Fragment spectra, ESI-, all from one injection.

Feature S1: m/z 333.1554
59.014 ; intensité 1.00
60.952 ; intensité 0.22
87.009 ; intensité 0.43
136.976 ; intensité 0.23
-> Ion formula C15H25O8-; adduct and structure open. A better scan would help confirm this. Confidence 0.91. Observed at 3.9 min. CE 30.
Assigned peaks: 59.014 C2H3O2-; 87.009 C3H3O3-

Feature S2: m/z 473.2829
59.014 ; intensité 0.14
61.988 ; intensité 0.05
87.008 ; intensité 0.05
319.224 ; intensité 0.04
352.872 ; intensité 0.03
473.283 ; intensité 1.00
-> Formula: undetermined. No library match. Observed at 3.9 min. CE 30.

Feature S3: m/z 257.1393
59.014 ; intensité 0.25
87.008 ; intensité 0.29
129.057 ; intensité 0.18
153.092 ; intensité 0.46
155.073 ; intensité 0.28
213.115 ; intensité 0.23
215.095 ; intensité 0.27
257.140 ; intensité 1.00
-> Ion formula C13H21O5-; adduct and structure open. A better scan would help confirm this. Confidence 0.93. The spectrum may be mixed. Observed at 3.9 min. CE 30.
Assigned peaks: 59.014 C2H3O2- (loss of C11H18O3); 87.008 C3H3O3- (loss of C10H18O2); 153.092 C9H13O2- (loss of C4H8O3); 257.140 C13H21O5- precursor

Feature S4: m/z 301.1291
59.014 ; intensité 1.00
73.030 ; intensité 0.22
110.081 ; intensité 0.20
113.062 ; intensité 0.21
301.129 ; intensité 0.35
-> Ion formula probably C14H21O7-. Confidence 0.53. The spectrum may be mixed. Observed at 3.9 min. CE 30.
Assigned peaks: 59.014 C2H3O2-; 73.030 C3H5O2-; 113.062 C6H9O2- (loss of C8H12O5); 301.129 C14H21O7- precursor

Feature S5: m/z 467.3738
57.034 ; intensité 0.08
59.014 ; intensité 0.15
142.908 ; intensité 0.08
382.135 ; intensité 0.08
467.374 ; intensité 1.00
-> Ion formula probably C28H51O5-. A better scan would help confirm this. Confidence 0.87. Observed at 3.9 min. CE 30.
Assigned peaks: 57.034 C3H5O-; 59.014 C2H3O2-; 467.374 C28H51O5- precursor

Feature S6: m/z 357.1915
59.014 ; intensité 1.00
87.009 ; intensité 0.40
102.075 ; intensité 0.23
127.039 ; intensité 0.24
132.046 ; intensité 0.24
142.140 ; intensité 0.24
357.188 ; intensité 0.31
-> Ion formula probably C18H29O7-. Confidence 0.69. The spectrum may be mixed. Observed at 3.9 min. CE 30.
Assigned peaks: 59.014 C2H3O2-; 87.009 C3H3O3-; 127.039 C6H7O3-; 357.188 C18H29O7- precursor

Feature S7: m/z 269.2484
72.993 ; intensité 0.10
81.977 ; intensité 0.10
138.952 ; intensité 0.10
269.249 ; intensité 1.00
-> Ion formula probably C17H33O2-. The spectrum may be mixed. Observed at 3.9 min. CE 30.

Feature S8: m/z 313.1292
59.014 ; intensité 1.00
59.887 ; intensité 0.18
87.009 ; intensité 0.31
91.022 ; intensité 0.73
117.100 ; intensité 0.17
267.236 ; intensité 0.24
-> Ion formula probably C15H21O7-. A better scan would help confirm this. The spectrum may be mixed. Observed at 3.9 min. CE 30.

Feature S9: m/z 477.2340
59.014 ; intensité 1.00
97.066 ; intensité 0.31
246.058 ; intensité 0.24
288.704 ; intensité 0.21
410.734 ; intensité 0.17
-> Ion formula probably C22H37O11-. A better scan would help confirm this. Confidence 0.89. Observed at 3.9 min. CE 30.
Assigned peaks: 59.014 C2H3O2-; 97.066 C6H9O-

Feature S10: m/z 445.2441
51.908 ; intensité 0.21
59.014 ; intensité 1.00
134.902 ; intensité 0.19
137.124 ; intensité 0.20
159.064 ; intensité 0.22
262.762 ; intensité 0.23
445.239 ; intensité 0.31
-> Ion formula probably C22H37O9-. A better scan would help confirm this. The spectrum may be mixed. Observed at 3.9 min. CE 30.

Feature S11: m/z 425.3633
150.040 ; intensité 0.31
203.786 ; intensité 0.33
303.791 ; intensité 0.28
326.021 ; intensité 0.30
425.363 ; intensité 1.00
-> Ion formula probably C26H49O4-. A better scan would help confirm this. The spectrum may be mixed. Observed at 3.9 min. CE 30.

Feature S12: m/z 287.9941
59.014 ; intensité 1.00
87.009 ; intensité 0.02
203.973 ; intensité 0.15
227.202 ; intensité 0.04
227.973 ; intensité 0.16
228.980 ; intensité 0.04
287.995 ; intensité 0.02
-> Mass differences fit C2H4O2 to 227.973. Candidate ion formulas, none certain: C8H8N3O5P2-, score 0.64; C6H11NO8PS-, score 0.33. Top candidate: [M-H]- of C8H9N3O5P2. Under C8H8N3O5P2-: peaks explained: 227.973 C6H4N3O3P2-, 203.973 C4H4N3O3P2-, 59.014 C2H3O2-. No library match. Observed at 3.9 min. CE 30.

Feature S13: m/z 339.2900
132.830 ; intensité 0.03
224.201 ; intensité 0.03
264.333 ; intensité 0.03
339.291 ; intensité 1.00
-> Ion formula probably C21H39O3-. Observed at 3.9 min. CE 30.

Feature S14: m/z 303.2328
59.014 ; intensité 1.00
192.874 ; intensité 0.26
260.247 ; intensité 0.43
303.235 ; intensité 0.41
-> C20H31O2-; most likely C20H32O2 as [M-H]-. No structure assigned. A better scan would help confirm this. Confidence 0.84. Observed at 3.9 min. CE 30.
Assigned peaks: 59.014 C2H3O2-; 303.235 C20H31O2- precursor

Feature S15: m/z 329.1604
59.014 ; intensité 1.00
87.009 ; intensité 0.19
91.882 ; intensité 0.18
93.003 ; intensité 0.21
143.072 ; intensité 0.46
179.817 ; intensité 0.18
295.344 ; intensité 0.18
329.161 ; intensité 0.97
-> Ion formula probably C16H25O7-. A better scan would help confirm this. Confidence 0.83. The spectrum may be mixed. Observed at 3.9 min. CE 30.
Assigned peaks: 59.014 C2H3O2-; 87.009 C3H3O3-; 143.072 C7H11O3- (loss of C9H14O4); 329.161 C16H25O7- precursor

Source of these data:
Species: Caenorhabditis elegans
Mass spectrometer: Thermo Orbitrap ID-X Tribrid
Sample: genotype: osm-8(dr170) mutant; time: day 1 adult; method: negative mode lipidomics, C18; material: whole worms (day 1 adults); medium: NGM plates with OP50, 51 mM NaCl; sample source: C.Elegans tissue
Data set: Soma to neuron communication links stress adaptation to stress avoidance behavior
